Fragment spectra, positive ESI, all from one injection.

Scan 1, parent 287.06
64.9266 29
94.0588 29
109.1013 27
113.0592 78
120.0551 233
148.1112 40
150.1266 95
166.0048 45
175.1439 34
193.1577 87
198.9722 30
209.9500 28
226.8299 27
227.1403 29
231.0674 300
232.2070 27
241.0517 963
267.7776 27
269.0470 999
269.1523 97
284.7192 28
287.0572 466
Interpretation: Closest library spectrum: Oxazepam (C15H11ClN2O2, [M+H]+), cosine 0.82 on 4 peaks; too weak to name it. Eluted at 9.0 min.

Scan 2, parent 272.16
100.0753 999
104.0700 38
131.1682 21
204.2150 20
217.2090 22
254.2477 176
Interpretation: Unknown. Eluted at 12.0 min.

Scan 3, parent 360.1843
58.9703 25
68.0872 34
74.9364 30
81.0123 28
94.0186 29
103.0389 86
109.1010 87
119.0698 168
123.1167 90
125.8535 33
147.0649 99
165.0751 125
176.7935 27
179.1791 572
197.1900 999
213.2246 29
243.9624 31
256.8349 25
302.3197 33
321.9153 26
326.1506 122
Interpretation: Not annotated. Eluted at 12.4 min.

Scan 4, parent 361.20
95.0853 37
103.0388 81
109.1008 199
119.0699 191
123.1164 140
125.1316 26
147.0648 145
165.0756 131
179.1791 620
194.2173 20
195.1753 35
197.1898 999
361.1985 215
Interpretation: No confident match or formula. Eluted at 12.9 min.

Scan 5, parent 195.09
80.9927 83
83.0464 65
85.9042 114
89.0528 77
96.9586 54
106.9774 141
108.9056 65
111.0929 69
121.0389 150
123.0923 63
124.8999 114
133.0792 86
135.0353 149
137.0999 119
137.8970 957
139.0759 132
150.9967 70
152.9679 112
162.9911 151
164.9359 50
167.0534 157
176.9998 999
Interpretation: Not annotated. Eluted at 13.4 min.

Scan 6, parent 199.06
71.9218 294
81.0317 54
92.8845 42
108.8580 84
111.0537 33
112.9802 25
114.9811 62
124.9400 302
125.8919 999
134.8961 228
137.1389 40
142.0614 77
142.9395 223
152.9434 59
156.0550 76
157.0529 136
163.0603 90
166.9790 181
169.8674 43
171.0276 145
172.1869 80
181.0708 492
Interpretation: No annotation. Eluted at 13.5 min.

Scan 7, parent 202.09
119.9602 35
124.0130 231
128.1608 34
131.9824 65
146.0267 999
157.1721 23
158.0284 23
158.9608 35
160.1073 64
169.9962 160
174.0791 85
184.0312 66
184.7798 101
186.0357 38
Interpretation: Not annotated. Eluted at 15.4 min.

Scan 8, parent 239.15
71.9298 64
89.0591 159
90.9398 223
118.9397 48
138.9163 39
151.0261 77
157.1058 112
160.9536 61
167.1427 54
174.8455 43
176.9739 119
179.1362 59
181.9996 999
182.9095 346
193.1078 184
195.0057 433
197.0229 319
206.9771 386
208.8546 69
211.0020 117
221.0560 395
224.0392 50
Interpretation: No annotation. Eluted at 16.4 min.

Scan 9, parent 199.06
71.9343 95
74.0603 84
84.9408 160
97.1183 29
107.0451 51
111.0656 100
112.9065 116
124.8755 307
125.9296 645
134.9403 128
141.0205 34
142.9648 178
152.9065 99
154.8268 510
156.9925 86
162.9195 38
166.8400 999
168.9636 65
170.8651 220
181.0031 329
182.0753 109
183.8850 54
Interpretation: No confident match or formula. Eluted at 18.5 min.

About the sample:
Instrument: LTQ Orbitrap XL
Preparation in this study: LC-HRMS/MS on LTQ Orbitrap XL, positive electrospray ionization mode.
Study design: Non-target screening of polar organic contaminants in Swiss wastewater effluent using high resolution MS/MS.
Run details: method: positive mode, LTQ Orbitrap XL; material: wastewater effluent
Data set: Characterising Swiss Wastewater with HR-MS/MS 2014
Keywords: Wastewater effluent
